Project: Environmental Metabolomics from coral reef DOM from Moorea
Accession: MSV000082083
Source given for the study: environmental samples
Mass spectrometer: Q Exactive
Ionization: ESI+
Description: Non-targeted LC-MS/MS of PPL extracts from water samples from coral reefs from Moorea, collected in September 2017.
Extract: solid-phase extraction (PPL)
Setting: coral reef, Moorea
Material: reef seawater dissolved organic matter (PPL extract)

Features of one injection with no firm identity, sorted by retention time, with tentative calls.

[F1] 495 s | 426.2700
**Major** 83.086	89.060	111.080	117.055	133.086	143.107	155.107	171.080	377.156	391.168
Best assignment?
Likely formula C19H36O9 ([M+NH4]+, ion C19H40NO9+). This scan alone may not settle the call. Estimated probability 0.90.
Candidates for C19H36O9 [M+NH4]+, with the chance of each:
- COC(=O)CCCCCCOCCOCCOCCOCCOCC(=O)OC (in silico), p=0.10
- none of these, p=0.90
Peak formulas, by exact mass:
- 83.086 C6H11+
- 89.060 C4H9O2+
- 111.080 C7H11O+
- 117.055 C5H9O3+
- 133.086 C6H13O3+
- 143.107 C8H15O2+
- 155.107 C9H15O2+
- 171.080 C12H11O+

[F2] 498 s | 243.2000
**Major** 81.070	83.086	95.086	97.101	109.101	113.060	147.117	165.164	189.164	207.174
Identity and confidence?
Not annotated.

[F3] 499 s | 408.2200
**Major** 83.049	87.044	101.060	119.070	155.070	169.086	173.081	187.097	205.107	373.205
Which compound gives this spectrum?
Ranked ion formulas (unconfirmed): C22H34NO4S+ (72% of fragment height). Low-mass fragments fit 173.081 C8H13O4+, 169.086 C9H13O3+, 155.070 C8H11O3+, 119.070 C5H11O3+, 101.060 C5H9O2+, 87.044 C4H7O2+, 83.049 C5H7O+.

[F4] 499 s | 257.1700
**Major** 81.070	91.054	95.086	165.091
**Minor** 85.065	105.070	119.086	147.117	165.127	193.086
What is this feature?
Low-mass fragments fit 165.127 C11H17O+, 95.086 C7H11+, 85.065 C5H9O+, 81.070 C6H9+.

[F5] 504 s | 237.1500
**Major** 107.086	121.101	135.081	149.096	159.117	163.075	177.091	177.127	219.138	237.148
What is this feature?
Low-mass fragments fit 159.117 C12H15+, 149.096 C10H13O+, 135.081 C9H11O+, 121.101 C9H13+, 107.086 C8H11+.

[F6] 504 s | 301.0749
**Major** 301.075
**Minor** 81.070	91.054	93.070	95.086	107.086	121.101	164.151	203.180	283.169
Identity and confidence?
Best ion formula, uncertain: C18H15NaOP+. Another ion of the same compound would help confirm this.

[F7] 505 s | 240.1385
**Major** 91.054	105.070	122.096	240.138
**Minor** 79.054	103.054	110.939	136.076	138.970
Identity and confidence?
Likely 2-phenyl-N-(2-phenylethyl)acetamide, O=C(Cc1ccccc1)NCCc1ccccc1 (C16H17NO, [M+H]+). Likely class: Benzene and substituted derivatives. Estimated probability 0.72.
Candidates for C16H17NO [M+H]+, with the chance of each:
- 2-phenyl-N-(2-phenylethyl)acetamide, O=C(Cc1ccccc1)NCCc1ccccc1, p=0.72
- none of these, p=0.28
Peak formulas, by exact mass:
- 91.054 C7H7+ benzyl/tropylium
- 105.070 C8H9+ (*CCc1ccccc1)
- 122.096 C8H12N+ (*NCCc1ccccc1)
- 240.138 C16H18NO+ (precursor)

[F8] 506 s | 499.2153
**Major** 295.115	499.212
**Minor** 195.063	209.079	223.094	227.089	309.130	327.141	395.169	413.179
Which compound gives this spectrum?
Ranked ion formulas (unconfirmed): C22H36NaO11+ (94% of fragment height).

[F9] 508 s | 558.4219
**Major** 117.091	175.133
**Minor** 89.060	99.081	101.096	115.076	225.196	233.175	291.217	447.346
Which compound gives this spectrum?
[M+NH4]+ of C27H56O10; best candidate, uncertain: PPG (9), CC(O)COC(C)COC(C)COC(C)COC(C)COC(C)COC(C)COC(C)COC(C)CO. Likely class: Organooxygen compounds. Estimated probability 0.67.
Candidates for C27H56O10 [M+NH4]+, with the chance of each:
- PPG (9), CC(O)COC(C)COC(C)COC(C)COC(C)COC(C)COC(C)COC(C)COC(C)CO, p=0.67
- none of these, p=0.33
Peak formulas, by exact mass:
- 99.081 C6H11O+
- 115.076 C6H11O2+
- 117.091 C6H13O2+
- 175.133 C9H19O3+
- 233.175 C12H25O4+

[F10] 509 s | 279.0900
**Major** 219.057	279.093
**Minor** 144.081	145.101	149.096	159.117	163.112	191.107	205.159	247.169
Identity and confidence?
Ranked ion formulas (unconfirmed): C14H16ClN2O2+ (73% of fragment height). Low-mass fragments fit 163.112 C11H15O+, 159.117 C12H15+, 149.096 C10H13O+, 145.101 C11H13+, 144.081 C10H10N+.

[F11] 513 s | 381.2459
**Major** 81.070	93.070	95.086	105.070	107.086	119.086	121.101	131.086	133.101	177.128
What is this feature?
Ranked ion formulas (unconfirmed): C22H37O3S+ (100% of fragment height). Under C22H37O3S+: peaks explained: 177.128 C12H17O+, 133.101 C10H13+, 131.086 C10H11+, 121.101 C9H13+, 119.086 C9H11+, 107.086 C8H11+, 105.070 C8H9+, 95.086 C7H11+, 93.070 C7H9+, 81.070 C6H9+.

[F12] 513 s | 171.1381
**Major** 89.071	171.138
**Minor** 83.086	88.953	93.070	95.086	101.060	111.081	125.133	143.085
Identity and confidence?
Likely formula C10H18O2 ([M+H]+, ion C10H19O2+).

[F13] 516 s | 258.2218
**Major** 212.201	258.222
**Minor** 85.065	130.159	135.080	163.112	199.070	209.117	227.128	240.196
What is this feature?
Unknown.

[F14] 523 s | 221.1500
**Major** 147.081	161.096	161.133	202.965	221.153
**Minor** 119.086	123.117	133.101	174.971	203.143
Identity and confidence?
Low-mass fragments fit 123.117 C9H15+.

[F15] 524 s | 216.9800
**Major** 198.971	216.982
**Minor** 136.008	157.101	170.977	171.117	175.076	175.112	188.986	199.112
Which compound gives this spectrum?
Likely formula C9H6Cl2O2 ([M+H]+, ion C9H7Cl2O2+). Estimated probability 0.88.
Peak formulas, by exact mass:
- 170.977 C8H5Cl2+ loss of CH2O2
- 198.971 C9H5Cl2O+ loss of H2O
- 216.982 C9H7Cl2O2+ (precursor)

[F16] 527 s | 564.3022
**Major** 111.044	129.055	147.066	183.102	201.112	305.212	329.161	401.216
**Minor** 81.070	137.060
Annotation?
Best ion formula, uncertain: C26H46NO12+. Estimated probability 0.79.
Peak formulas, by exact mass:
- 81.070 C6H9+
- 111.044 C6H7O2+
- 129.055 C6H9O3+
- 137.060 C8H9O2+
- 147.066 C6H11O4+
- 183.102 C10H15O3+
- 201.112 C10H17O4+
- 305.212 C19H29O3+

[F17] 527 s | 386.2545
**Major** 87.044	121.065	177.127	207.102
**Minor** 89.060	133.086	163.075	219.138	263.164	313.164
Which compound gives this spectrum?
Likely Cc1cc(CCC(=O)OCCOCCOCCO)cc(C(C)(C)C)c1O (C20H32O6, [M+NH4]+). Estimated probability 0.80.
Candidates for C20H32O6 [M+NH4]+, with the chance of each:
- Cc1cc(CCC(=O)OCCOCCOCCO)cc(C(C)(C)C)c1O, p=0.80
- none of these, p=0.20
Peak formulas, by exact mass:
- 87.044 C4H7O2+
- 121.065 C8H9O+
- 163.075 C10H11O2+
- 177.127 C12H17O+ (*Cc1cc(C)c(O)c(C(C)(C)C)c1)
- 207.102 C12H15O3+
- 313.164 C16H25O6+ (*c1cc(CCC(=O)OCCOCCOCCO)cc(C)c1O)

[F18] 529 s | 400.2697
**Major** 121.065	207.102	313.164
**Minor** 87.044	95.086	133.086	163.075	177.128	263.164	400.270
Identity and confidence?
[M+NH4]+ of C21H34O6; best candidate, uncertain: COCCOCCOCCOC(=O)CCc1cc(C)c(O)c(C(C)(C)C)c1. Estimated probability 0.53.
Candidates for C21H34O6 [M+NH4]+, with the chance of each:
- COCCOCCOCCOC(=O)CCc1cc(C)c(O)c(C(C)(C)C)c1, p=0.53
- none of these, p=0.47
Peak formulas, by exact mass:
- 87.044 C4H7O2+
- 121.065 C8H9O+
- 163.075 C10H11O2+
- 177.128 C12H17O+
- 207.102 C12H15O3+
- 313.164 C16H25O6+ loss of C5H13N
- 400.270 C21H38NO6+ (precursor)

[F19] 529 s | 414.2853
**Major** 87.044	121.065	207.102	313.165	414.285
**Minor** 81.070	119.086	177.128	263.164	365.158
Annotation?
Likely formula C22H36O6 ([M+NH4]+, ion C22H40NO6+). Estimated probability 0.81.
Candidates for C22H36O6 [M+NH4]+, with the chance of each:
- CCOCCOCCOCCOC(=O)CCc1cc(C)c(O)c(C(C)(C)C)c1 (in silico), p=0.16
- none of these, p=0.84
Peak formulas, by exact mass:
- 81.070 C6H9+
- 87.044 C4H7O2+
- 119.086 C9H11+
- 121.065 C8H9O+
- 177.128 C12H17O+
- 207.102 C12H15O3+
- 313.165 C16H25O6+
- 414.285 C22H40NO6+ (precursor)

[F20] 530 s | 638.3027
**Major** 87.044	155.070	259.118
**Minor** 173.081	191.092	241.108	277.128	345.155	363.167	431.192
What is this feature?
Likely CC(O)CC(=O)OC(C)CC(=O)OC(C)CC(=O)OC(C)CC(=O)OC(C)CC(=O)OC(C)CC(=O)OC(C)CC(=O)O (C28H44O15, [M+NH4]+). Likely class: Carboxylic acids and derivatives. Estimated probability 0.75.
Candidates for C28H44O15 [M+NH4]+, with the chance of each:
- CC(O)CC(=O)OC(C)CC(=O)OC(C)CC(=O)OC(C)CC(=O)OC(C)CC(=O)OC(C)CC(=O)OC(C)CC(=O)O, p=0.75
- none of these, p=0.25
Peak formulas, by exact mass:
- 87.044 C4H7O2+
- 155.070 C8H11O3+
- 173.081 C8H13O4+
- 191.092 C8H15O5+
- 241.108 C12H17O5+
- 259.118 C12H19O6+
- 277.128 C12H21O7+
- 345.155 C16H25O8+
- 363.167 C16H27O9+

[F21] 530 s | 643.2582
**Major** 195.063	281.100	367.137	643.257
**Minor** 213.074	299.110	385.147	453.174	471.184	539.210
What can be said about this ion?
[M+Na]+ of C28H44O15; best candidate, uncertain: CC(O)CC(=O)OC(C)CC(=O)OC(C)CC(=O)OC(C)CC(=O)OC(C)CC(=O)OC(C)CC(=O)OC(C)CC(=O)O. Likely class: Carboxylic acids and derivatives. Estimated probability 0.53.
Candidates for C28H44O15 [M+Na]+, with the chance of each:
- CC(O)CC(=O)OC(C)CC(=O)OC(C)CC(=O)OC(C)CC(=O)OC(C)CC(=O)OC(C)CC(=O)OC(C)CC(=O)O, p=0.53
- none of these, p=0.47
Peak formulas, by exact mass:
- 195.063 C8H12NaO4+
- 213.074 C8H14NaO5+
- 281.100 C12H18NaO6+
- 299.110 C12H20NaO7+
- 367.137 C16H24NaO8+
- 385.147 C16H26NaO9+
- 453.174 C20H30NaO10+
- 471.184 C20H32NaO11+
- 539.210 C24H36NaO12+
- 643.257 C28H44NaO15+ (precursor)

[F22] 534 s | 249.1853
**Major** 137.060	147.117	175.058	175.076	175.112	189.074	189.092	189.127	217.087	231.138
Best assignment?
Composition C16H25O2+; not identified further. Estimated probability 0.96.
Peak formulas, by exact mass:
- 137.060 C8H9O2+
- 147.117 C11H15+
- 175.112 C12H15O+ loss of C4H10O
- 189.127 C13H17O+ loss of C3H8O

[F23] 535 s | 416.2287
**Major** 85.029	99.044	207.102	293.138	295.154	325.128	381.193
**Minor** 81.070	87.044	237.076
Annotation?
Likely formula C20H30O8 ([M+NH4]+, ion C20H34NO8+). Estimated probability 0.84.
Peak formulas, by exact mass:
- 81.070 C6H9+
- 85.029 C4H5O2+
- 87.044 C4H7O2+
- 99.044 C5H7O2+
- 207.102 C12H15O3+
- 295.154 C16H23O5+

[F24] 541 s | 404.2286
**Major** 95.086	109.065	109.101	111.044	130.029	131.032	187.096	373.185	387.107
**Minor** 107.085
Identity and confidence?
Best ion formula, uncertain: C19H34NO8+. Estimated probability 0.75.
Peak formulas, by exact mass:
- 95.086 C7H11+
- 107.085 C8H11+
- 109.065 C7H9O+
- 109.101 C8H13+
- 111.044 C6H7O2+
- 187.096 C9H15O4+
- 373.185 C18H29O8+ loss of CH5N

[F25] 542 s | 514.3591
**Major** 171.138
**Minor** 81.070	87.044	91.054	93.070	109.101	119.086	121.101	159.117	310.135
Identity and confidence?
Likely formula C24H48O10 ([M+NH4]+, ion C24H52NO10+). This scan alone may not settle the call. Estimated probability 0.83.
Peak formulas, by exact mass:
- 81.070 C6H9+
- 87.044 C4H7O2+
- 91.054 C7H7+
- 93.070 C7H9+
- 109.101 C8H13+
- 119.086 C9H11+
- 121.101 C9H13+
- 159.117 C12H15+
- 171.138 C10H19O2+

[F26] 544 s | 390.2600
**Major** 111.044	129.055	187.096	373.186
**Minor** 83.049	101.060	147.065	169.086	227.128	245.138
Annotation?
Low-mass fragments fit 129.055 C6H9O3+, 111.044 C6H7O2+, 101.060 C5H9O2+, 83.049 C5H7O+.

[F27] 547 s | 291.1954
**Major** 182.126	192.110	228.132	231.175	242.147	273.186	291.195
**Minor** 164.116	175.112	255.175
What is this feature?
Likely formula C18H26O3 ([M+H]+, ion C18H27O3+). Estimated probability 0.87.
Peak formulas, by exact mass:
- 175.112 C12H15O+
- 231.175 C16H23O+ loss of C2H4O2
- 255.175 C18H23O+ loss of 2 H2O
- 273.186 C18H25O2+ loss of H2O
- 291.195 C18H27O3+ (precursor)

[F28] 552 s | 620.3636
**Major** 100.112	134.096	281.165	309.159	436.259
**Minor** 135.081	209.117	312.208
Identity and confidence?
Low-mass fragments fit 134.096 C9H12N+, 100.112 C6H14N+.

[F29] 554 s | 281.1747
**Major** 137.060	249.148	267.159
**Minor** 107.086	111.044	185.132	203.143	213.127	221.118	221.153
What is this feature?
Likely formula C16H24O4 ([M+H]+, ion C16H25O4+). Estimated probability 0.86.
Peak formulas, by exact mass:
- 107.086 C8H11+
- 111.044 C6H7O2+
- 137.060 C8H9O2+
- 185.132 C14H17+ loss of C2H8O4
- 203.143 C14H19O+ loss of C2H6O3
- 213.127 C15H17O+ loss of CH8O3
- 221.118 C13H17O3+ loss of C3H8O
- 221.153 C14H21O2+ loss of C2H4O2
- 249.148 C15H21O3+ loss of CH4O
- 267.159 C15H23O4+ loss of CH2

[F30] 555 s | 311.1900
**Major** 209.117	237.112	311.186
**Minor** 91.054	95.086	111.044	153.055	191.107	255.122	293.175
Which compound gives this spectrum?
Low-mass fragments fit 111.044 C6H7O2+, 95.086 C7H11+, 91.054 C7H7+. Commonly read as 91.054 (benzyl or tropylium), though other structures fit.

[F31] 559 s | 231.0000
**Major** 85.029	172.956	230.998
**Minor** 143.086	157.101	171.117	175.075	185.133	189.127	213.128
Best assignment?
Likely formula C10H8Cl2O2 ([M+H]+, ion C10H9Cl2O2+). Estimated probability 0.78.
Candidates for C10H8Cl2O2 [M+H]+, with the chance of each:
- 1-(2,4-dichlorophenyl)butane-1,3-dione, CC(=O)CC(=O)c1ccc(Cl)cc1Cl, p=0.06
- 1-(2,6-dichlorophenyl)butane-1,3-dione, CC(=O)CC(=O)c1c(Cl)cccc1Cl, p=0.05
- none of these, p=0.89
Peak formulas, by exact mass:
- 85.029 C4H5O2+
- 172.956 C7H3Cl2O+ loss of C3H6O
- 230.998 C10H9Cl2O2+ (precursor)

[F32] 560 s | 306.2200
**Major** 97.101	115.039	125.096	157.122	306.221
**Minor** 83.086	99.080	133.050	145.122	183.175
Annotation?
Low-mass fragments fit 157.122 C9H17O2+, 145.122 C8H17O2+, 99.080 C6H11O+, 97.101 C7H13+, 83.086 C6H11+.

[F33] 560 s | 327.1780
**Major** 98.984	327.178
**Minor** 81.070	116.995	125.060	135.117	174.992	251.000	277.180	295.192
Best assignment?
[M+Na]+ of C15H28O6; a weak lead is 6-oxo-6-[2-(2-pentoxyethoxy)ethoxy]hexanoic acid, CCCCCOCCOCCOC(=O)CCCCC(=O)O or something close to it. Another ion of the same compound would help confirm this. Estimated probability 0.50.

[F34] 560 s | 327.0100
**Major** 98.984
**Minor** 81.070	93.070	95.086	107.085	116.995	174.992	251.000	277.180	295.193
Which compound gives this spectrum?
Best ion formula, uncertain: C9H19Cl3O4P+. Estimated probability 0.80.
Candidates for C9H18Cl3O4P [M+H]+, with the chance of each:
- Tris(2-chloropropyl) phosphate, CC(Cl)COP(=O)(OCC(C)Cl)OCC(C)Cl, p=0.38
- Tris(1-chloro-2-propyl)phosphate, CC(CCl)OP(=O)(OC(C)CCl)OC(C)CCl, p=0.17
- bis(1-chloropropan-2-yl) 2-chloropropyl phosphate, CC(Cl)COP(=O)(OC(C)CCl)OC(C)CCl, p=0.06
- 1-chloropropan-2-yl bis(2-chloropropyl) phosphate, CC(Cl)COP(=O)(OCC(C)Cl)OC(C)CCl, p=0.04
- Tris(3-chloropropyl) phosphate, O=P(OCCCCl)(OCCCCl)OCCCCl, p=0.04
- none of these, p=0.31
